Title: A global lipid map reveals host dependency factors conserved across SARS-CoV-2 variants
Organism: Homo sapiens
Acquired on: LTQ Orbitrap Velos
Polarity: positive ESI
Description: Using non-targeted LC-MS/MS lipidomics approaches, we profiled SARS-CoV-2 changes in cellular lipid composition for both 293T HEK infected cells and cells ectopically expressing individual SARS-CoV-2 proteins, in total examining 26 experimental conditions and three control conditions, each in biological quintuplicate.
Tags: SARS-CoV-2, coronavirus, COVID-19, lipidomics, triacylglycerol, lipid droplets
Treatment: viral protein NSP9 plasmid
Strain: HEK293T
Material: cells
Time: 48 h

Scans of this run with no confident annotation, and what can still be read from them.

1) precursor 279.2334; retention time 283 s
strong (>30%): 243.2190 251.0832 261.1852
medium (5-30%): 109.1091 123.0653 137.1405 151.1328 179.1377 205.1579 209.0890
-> Ion formula probably C18H31O2+. Some main peaks are unassigned, so the spectrum may be mixed.

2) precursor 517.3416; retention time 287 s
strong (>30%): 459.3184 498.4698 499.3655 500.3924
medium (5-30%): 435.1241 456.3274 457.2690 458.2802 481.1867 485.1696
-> Ion formula probably C28H45N4O5+. A better scan would help confirm this. Some main peaks are unassigned, so the spectrum may be mixed.

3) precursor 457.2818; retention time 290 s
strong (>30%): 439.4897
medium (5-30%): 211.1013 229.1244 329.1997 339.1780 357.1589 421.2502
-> Ion formula probably C24H41O8+. A better scan would help confirm this. Some main peaks are unassigned, so the spectrum may be mixed.

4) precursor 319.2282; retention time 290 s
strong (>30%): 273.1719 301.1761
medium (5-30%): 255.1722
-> Ion formula C20H31O3+; adduct and structure open. A better scan would help confirm this. Some main peaks are unassigned, so the spectrum may be mixed.

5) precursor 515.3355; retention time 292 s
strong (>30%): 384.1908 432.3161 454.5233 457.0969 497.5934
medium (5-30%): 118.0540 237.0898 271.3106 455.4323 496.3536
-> Ion formula C26H47N2O8+; adduct and structure open. Another ion of the same compound would help confirm this.

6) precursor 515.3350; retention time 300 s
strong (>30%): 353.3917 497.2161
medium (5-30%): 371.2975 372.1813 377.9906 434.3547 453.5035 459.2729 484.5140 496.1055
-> Ion formula C26H47N2O8+; adduct and structure open. Another ion of the same compound would help confirm this. Some main peaks are unassigned, so the spectrum may be mixed.

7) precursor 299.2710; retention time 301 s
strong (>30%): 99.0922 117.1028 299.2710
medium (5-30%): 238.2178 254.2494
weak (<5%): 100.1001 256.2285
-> Ion formula probably C17H35N2O2+.
Peak assignments: 99.0922 C5H11N2+; 117.1028 C5H13N2O+; 238.2178 C15H28NO+; 254.2494 C16H32NO+; 256.2285 C15H30NO2+; 299.2710 precursor

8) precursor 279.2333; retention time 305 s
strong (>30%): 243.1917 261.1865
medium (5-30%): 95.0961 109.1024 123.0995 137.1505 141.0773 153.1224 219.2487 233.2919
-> Ion formula C18H31O2+; adduct and structure open. A better scan would help confirm this. Some main peaks are unassigned, so the spectrum may be mixed.

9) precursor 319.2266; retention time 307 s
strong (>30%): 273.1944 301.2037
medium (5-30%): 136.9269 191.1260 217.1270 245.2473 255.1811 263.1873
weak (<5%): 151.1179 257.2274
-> Ion formula C18H32NaO3+; adduct and structure open. Another ion of the same compound would help confirm this. Some main peaks are unassigned, so the spectrum may be mixed.

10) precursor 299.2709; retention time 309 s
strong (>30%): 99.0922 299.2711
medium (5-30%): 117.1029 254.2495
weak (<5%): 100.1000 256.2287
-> Ion formula probably C17H35N2O2+.
Peak assignments: 99.0922 C5H11N2+; 117.1029 C5H13N2O+; 254.2495 C16H32NO+; 256.2287 C15H30NO2+; 299.2711 precursor

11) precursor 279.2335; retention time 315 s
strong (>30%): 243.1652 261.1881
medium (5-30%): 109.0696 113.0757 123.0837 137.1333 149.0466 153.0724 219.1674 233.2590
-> Ion formula probably C18H31O2+. Some main peaks are unassigned, so the spectrum may be mixed.

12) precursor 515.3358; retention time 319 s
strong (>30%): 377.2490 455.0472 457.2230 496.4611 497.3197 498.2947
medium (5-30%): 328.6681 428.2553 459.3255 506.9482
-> Ion formula probably C26H47N2O8+. Another ion of the same compound would help confirm this. Some main peaks are unassigned, so the spectrum may be mixed.

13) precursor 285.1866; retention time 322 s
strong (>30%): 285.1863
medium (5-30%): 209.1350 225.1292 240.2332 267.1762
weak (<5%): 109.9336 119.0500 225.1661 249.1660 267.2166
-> Ion formula C19H25O2+; adduct and structure open.

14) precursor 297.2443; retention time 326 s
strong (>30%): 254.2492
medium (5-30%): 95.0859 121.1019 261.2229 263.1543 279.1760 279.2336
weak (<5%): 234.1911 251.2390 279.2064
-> Ion formula probably C18H33O3+.

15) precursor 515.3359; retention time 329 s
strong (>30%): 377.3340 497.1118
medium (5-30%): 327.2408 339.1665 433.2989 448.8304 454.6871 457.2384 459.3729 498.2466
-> Ion formula probably C26H47N2O8+. Another ion of the same compound would help confirm this. Some main peaks are unassigned, so the spectrum may be mixed.

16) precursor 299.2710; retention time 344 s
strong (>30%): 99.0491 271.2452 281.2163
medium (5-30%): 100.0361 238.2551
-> Ion formula C17H35N2O2+; adduct and structure open. A better scan would help confirm this. Some main peaks are unassigned, so the spectrum may be mixed.

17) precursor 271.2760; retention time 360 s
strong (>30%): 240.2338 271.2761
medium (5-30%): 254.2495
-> [M+H]+ of C16H34N2O; a weak lead is N-[3-(methylamino)propyl]dodecanamide, CCCCCCCCCCCC(=O)NCCCNC or something close to it.
Peak assignments: 240.2338 C15H30NO+; 254.2495 C16H32NO+; 271.2761 precursor
Ranked candidates for C16H34N2O [M+H]+: 67% N-[3-(methylamino)propyl]dodecanamide, CCCCCCCCCCCC(=O)NCCCNC; 33% something else

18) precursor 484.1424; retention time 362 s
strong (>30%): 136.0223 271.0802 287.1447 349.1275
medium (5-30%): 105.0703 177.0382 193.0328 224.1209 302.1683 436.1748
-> Low-mass fragments fit 105.0703 C8H9+. Formula: undetermined. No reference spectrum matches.

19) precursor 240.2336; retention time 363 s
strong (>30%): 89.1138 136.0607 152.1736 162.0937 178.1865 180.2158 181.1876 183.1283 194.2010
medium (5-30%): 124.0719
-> Ion formula probably C15H30NO+. A better scan would help confirm this. Some main peaks are unassigned, so the spectrum may be mixed.

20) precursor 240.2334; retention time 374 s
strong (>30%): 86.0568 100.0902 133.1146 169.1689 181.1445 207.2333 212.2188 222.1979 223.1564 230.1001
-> Ion formula probably C15H30NO+. Some main peaks are unassigned, so the spectrum may be mixed.

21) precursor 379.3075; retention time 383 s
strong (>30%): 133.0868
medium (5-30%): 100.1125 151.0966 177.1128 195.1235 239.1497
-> [M+H]+ of C20H42O6; a weak lead is 2-[2-[2-[2-(2-decoxyethoxy)ethoxy]ethoxy]ethoxy]ethanol, CCCCCCCCCCOCCOCCOCCOCCOCCO or something close to it.
Peak assignments: 133.0868 C6H13O3+; 151.0966 C6H15O4+; 177.1128 C8H17O4+; 195.1235 C8H19O5+; 239.1497 C10H23O6+
Ranked candidates for C20H42O6 [M+H]+: 57% 2-[2-[2-[2-(2-decoxyethoxy)ethoxy]ethoxy]ethoxy]ethanol, CCCCCCCCCCOCCOCCOCCOCCOCCO; 3% CCCCCCC(C)CCOCCOCCOCCOCCOCCO; 3% CCCCCC(C)CCCOCCOCCOCCOCCOCCO; 37% something else

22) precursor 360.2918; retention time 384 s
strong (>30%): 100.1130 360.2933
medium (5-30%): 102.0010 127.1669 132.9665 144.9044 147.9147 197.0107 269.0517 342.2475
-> Ion formula probably C23H38NO2+.

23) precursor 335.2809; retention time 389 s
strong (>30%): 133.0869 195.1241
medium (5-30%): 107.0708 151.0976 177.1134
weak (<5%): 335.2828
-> [M+H]+ of C18H38O5; a weak lead is 2-[2-[2-(2-decoxyethoxy)ethoxy]ethoxy]ethanol, CCCCCCCCCCOCCOCCOCCOCCO or something close to it. Class: Organooxygen compounds.
Peak assignments: 107.0708 C4H11O3+; 151.0976 C6H15O4+; 195.1241 C8H19O5+; 335.2828 precursor
Ranked candidates for C18H38O5 [M+H]+: 63% 2-[2-[2-(2-decoxyethoxy)ethoxy]ethoxy]ethanol, CCCCCCCCCCOCCOCCOCCOCCO; 5% 2-[2-[2-[2-(8-methylnonoxy)ethoxy]ethoxy]ethoxy]ethanol, CC(C)CCCCCCCOCCOCCOCCOCCO; 32% something else

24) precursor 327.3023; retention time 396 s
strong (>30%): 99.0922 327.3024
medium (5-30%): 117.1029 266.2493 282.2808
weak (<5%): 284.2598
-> Mass differences fit CH3NO to 282.2808. Candidate ion formulas, none certain: C19H39N2O2+ (score 0.85, explains 92%). If right, neutral C19H38N2O2, [M+H]+. If C19H39N2O2+: peaks explained: 284.2598 C17H34NO2+, 282.2808 C18H36NO+, 266.2493 C17H32NO+, 117.1029 C5H13N2O+, 99.0922 C5H11N2+. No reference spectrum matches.

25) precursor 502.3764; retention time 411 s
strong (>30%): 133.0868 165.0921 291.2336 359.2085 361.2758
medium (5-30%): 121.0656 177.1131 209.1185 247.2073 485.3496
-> Ion formula C27H52NO7+; adduct and structure open.
Peak assignments: 121.0656 C8H9O+; 165.0921 C10H13O2+; 209.1185 C12H17O3+; 247.2073 C17H27O+; 359.2085 C18H31O7+; 485.3496 C27H49O7+

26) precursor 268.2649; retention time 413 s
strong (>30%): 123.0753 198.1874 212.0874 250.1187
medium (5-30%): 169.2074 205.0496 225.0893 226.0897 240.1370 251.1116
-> Ion formula probably C17H34NO+. A better scan would help confirm this. Some main peaks are unassigned, so the spectrum may be mixed.

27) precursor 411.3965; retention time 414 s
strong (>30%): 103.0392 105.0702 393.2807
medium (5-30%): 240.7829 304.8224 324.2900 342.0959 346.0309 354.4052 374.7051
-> Low-mass fragments fit 105.0702 C8H9+, 103.0392 C4H7O3+. Formula: undetermined. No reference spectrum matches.

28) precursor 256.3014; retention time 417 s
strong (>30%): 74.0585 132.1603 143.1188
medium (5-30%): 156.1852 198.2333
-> Ion formula probably C17H38N+. Some main peaks are unassigned, so the spectrum may be mixed.

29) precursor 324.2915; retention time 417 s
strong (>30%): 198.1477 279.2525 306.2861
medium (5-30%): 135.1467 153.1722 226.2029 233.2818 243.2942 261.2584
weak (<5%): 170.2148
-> Ion formula probably C20H38NO2+. Some main peaks are unassigned, so the spectrum may be mixed.

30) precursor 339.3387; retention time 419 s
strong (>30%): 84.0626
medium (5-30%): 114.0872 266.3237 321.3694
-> Ion formula probably C21H43N2O+. A better scan would help confirm this. Some main peaks are unassigned, so the spectrum may be mixed.

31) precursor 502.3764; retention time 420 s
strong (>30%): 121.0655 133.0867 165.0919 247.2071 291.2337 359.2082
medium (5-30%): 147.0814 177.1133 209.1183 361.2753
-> [M+NH4]+ of C27H48O7; a weak lead is CCCCCCCCCc1ccc(OCCOCCOCCOCCOCCOCCO)cc1 or something close to it.
Peak assignments: 121.0655 C8H9O+; 147.0814 C10H11O+; 165.0919 C10H13O2+; 209.1183 C12H17O3+; 247.2071 C17H27O+; 359.2082 C18H31O7+
Ranked candidates for C27H48O7 [M+NH4]+: 37% CCCCCCCCCc1ccc(OCCOCCOCCOCCOCCOCCO)cc1; 29% CCCCCCC(C)(C)c1ccc(OCCOCCOCCOCCOCCOCCO)cc1; 4% CCC(C)CCC(CC)c1ccc(OCCOCCOCCOCCOCCOCCO)cc1; 30% something else

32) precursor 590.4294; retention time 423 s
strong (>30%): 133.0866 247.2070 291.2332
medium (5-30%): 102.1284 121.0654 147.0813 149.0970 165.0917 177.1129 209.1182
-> [M+NH4]+ of C31H56O9; a weak lead is CCCCCCCCCc1ccc(OCCOCCOCCOCCOCCOCCOCCOCCO)cc1 or something close to it.
Peak assignments: 121.0654 C8H9O+; 147.0813 C10H11O+; 149.0970 C10H13O+; 165.0917 C10H13O2+; 209.1182 C12H17O3+; 247.2070 C17H27O+; 291.2332 C19H31O2+
Ranked candidates for C31H56O9 [M+NH4]+: 29% CCCCCCCCCc1ccc(OCCOCCOCCOCCOCCOCCOCCOCCO)cc1; 4% CCC(C)CCC(CC)c1ccc(OCCOCCOCCOCCOCCOCCOCCOCCO)cc1; 4% CCCCCCC(C)(C)c1ccc(OCCOCCOCCOCCOCCOCCOCCOCCO)cc1; 3% CCCCC(CCCC)c1ccc(OCCOCCOCCOCCOCCOCCOCCOCCO)cc1; 60% something else

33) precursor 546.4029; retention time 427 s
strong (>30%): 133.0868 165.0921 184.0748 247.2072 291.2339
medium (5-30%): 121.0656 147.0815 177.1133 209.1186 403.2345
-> Candidate ion formulas, none certain: C29H56NO8+ (score 0.86, explains 86%). If C29H56NO8+: fragments: 403.2345 C20H35O8+, 291.2339 C19H31O2+, 247.2072 C17H27O+, 209.1186 C12H17O3+, 165.0921 C10H13O2+, 147.0815 C10H11O+, 121.0656 C8H9O+. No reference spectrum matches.

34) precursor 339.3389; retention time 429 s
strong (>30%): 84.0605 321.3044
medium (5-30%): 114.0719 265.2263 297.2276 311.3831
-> Ion formula probably C21H43N2O+. A better scan would help confirm this. Some main peaks are unassigned, so the spectrum may be mixed.
